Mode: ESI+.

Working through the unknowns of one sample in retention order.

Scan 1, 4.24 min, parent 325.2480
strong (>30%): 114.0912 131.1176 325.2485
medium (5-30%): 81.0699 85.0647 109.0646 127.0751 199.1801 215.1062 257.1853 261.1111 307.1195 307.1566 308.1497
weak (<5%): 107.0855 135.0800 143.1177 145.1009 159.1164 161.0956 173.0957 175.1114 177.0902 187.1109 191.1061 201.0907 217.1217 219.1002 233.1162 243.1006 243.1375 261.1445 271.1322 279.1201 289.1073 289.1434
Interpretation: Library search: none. Formula: undetermined. Low-mass fragments fit 131.1176 C6H15N2O+, 127.0751 C7H11O2+, 114.0912 C6H12NO+, 109.0646 C7H9O+, 85.0647 C5H9O+, 81.0699 C6H9+.

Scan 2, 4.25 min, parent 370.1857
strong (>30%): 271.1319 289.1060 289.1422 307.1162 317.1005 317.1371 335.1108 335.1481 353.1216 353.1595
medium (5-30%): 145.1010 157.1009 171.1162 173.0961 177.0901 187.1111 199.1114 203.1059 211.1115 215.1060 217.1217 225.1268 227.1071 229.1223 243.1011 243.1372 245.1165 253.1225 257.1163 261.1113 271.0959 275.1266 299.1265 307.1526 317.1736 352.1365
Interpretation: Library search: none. Formula: undetermined. Low-mass fragments fit 171.1162 C13H15+, 157.1009 C12H13+.

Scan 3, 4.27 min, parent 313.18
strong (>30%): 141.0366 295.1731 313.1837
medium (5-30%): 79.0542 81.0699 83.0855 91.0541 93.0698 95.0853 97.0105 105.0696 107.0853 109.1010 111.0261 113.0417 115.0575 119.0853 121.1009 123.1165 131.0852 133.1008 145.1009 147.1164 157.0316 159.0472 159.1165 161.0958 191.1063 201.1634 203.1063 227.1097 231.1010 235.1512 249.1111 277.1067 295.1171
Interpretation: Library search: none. Formula: undetermined. Low-mass fragments fit 159.1165 C12H15+, 147.1164 C11H15+, 131.0852 C10H11+, 123.1165 C9H15+, 119.0853 C9H11+, 109.1010 C8H13+, 107.0853 C8H11+, 105.0696 C8H9+, 95.0853 C7H11+, 93.0698 C7H9+, 91.0541 C7H7+, 83.0855 C6H11+, 81.0699 C6H9+, 79.0542 C6H7+. Often a marker: 91.0541 (benzyl or tropylium); isomers are possible.

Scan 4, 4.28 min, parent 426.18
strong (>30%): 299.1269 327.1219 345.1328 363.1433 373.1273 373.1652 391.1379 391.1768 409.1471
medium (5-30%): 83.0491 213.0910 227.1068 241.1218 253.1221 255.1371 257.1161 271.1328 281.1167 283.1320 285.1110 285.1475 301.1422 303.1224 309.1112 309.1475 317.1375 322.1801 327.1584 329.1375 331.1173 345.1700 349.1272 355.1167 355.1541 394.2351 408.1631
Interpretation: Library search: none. Formula: undetermined. Low-mass fragments fit 83.0491 C5H7O+.

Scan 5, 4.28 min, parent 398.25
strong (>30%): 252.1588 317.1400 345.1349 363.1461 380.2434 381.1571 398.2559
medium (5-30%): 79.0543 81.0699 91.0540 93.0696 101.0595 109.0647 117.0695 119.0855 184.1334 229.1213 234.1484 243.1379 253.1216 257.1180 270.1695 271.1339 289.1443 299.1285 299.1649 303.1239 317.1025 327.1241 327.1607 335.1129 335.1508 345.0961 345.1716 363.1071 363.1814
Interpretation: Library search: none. Formula: undetermined. Low-mass fragments fit 119.0855 C9H11+, 117.0695 C9H9+, 109.0647 C7H9O+, 101.0595 C5H9O2+, 93.0696 C7H9+, 91.0540 C7H7+, 81.0699 C6H9+, 79.0543 C6H7+.

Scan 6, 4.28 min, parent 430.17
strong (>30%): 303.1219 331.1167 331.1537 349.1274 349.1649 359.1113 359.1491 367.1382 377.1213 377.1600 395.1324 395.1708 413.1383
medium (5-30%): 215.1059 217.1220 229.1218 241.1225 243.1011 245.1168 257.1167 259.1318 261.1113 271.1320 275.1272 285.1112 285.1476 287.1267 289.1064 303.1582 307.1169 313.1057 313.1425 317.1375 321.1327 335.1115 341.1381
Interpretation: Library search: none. Formula: undetermined.

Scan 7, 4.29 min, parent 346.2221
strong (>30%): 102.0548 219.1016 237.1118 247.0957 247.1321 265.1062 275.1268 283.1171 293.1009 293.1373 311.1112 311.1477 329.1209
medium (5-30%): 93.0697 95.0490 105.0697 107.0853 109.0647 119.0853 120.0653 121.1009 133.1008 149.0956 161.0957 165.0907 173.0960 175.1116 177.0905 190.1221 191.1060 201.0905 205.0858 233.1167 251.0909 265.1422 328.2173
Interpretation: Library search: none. Formula: undetermined. Low-mass fragments fit 120.0653 C4H10NO3+, 119.0853 C9H11+, 109.0647 C7H9O+, 107.0853 C8H11+, 105.0697 C8H9+, 102.0548 C4H8NO2+, 95.0490 C6H7O+, 93.0697 C7H9+.

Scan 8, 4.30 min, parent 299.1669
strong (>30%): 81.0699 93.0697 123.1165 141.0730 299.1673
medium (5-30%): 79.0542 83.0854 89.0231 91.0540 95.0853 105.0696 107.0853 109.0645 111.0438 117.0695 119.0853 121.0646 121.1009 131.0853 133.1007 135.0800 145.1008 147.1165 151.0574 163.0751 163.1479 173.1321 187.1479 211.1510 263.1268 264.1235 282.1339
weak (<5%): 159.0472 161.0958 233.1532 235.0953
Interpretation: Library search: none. Formula: undetermined. Low-mass fragments fit 163.1479 C12H19+, 147.1165 C11H15+, 135.0800 C9H11O+, 123.1165 C9H15+, 121.0646 C8H9O+, 119.0853 C9H11+, 111.0438 C6H7O2+, 109.0645 C7H9O+, 107.0853 C8H11+, 105.0696 C8H9+, 95.0853 C7H11+, 93.0697 C7H9+, 91.0540 C7H7+, 89.0231 C3H5O3+, 83.0854 C6H11+, 81.0699 C6H9+, 79.0542 C6H7+.

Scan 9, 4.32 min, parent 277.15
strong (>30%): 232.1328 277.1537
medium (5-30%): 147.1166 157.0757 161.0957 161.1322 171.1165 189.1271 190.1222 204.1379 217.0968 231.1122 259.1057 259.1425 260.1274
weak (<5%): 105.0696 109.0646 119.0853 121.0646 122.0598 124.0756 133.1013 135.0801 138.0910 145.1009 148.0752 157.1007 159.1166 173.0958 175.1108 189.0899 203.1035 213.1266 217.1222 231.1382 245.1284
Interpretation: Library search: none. Formula: undetermined. Low-mass fragments fit 138.0910 C8H12NO+, 135.0801 C9H11O+, 105.0696 C8H9+.

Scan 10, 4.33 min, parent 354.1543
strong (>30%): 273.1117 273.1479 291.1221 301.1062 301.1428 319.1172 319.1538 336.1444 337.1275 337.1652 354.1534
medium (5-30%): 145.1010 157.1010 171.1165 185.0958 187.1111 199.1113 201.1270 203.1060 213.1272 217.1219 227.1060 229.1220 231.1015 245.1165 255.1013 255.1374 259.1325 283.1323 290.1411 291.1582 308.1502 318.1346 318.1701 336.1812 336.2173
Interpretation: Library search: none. Formula: undetermined. Low-mass fragments fit 157.1010 C12H13+.

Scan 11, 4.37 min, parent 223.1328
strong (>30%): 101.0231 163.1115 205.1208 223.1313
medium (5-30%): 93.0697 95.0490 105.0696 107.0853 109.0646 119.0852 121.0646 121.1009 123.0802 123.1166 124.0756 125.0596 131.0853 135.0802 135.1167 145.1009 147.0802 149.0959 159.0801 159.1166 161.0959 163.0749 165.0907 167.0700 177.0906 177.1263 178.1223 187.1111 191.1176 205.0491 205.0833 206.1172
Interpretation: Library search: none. Formula: undetermined. Low-mass fragments fit 163.1115 C11H15O+, 159.1166 C12H15+, 149.0959 C10H13O+, 135.1167 C10H15+, 135.0802 C9H11O+, 131.0853 C10H11+, 125.0596 C7H9O2+, 123.1166 C9H15+, 123.0802 C8H11O+, 121.0646 C8H9O+, 119.0852 C9H11+, 109.0646 C7H9O+, 107.0853 C8H11+, 105.0696 C8H9+, 101.0231 C4H5O3+, 95.0490 C6H7O+, 93.0697 C7H9+.

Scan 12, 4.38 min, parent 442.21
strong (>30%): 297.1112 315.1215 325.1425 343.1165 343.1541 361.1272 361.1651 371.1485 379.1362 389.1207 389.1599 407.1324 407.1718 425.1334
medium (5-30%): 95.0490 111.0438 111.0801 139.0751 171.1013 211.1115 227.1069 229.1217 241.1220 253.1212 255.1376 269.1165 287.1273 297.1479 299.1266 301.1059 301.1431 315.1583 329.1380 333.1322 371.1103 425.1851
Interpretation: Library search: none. Formula: undetermined. Low-mass fragments fit 171.1013 C9H15O3+, 111.0801 C7H11O+, 111.0438 C6H7O2+, 95.0490 C6H7O+.

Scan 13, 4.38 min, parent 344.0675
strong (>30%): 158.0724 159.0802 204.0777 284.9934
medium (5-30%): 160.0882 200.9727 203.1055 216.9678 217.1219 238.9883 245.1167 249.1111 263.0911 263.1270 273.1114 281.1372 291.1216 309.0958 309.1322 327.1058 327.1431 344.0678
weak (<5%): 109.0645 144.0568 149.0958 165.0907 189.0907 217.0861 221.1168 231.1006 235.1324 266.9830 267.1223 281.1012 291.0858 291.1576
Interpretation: Likely calcium adduct ion: CaC9H22NO8S+.

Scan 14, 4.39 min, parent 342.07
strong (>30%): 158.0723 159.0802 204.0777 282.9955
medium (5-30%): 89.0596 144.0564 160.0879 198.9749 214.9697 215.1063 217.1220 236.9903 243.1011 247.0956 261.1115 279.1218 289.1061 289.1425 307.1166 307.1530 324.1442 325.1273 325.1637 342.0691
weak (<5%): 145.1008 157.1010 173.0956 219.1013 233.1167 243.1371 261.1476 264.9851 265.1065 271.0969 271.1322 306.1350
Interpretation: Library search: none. Formula: undetermined. Low-mass fragments fit 89.0596 C4H9O2+.

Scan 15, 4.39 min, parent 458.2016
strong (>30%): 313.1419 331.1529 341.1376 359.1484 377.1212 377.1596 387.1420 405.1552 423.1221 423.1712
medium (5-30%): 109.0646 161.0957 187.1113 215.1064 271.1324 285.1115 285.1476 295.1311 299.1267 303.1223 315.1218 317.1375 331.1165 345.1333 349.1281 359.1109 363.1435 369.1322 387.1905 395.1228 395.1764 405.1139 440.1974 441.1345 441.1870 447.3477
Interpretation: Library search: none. Formula: undetermined. Low-mass fragments fit 109.0646 C7H9O+.

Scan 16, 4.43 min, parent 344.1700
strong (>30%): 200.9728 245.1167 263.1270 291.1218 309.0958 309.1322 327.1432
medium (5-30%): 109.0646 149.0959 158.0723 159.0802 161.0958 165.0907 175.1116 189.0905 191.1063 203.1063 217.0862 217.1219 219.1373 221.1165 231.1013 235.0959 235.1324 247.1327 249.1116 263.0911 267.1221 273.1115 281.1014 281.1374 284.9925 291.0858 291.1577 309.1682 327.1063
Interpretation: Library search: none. Formula: undetermined. Low-mass fragments fit 149.0959 C10H13O+, 109.0646 C7H9O+.
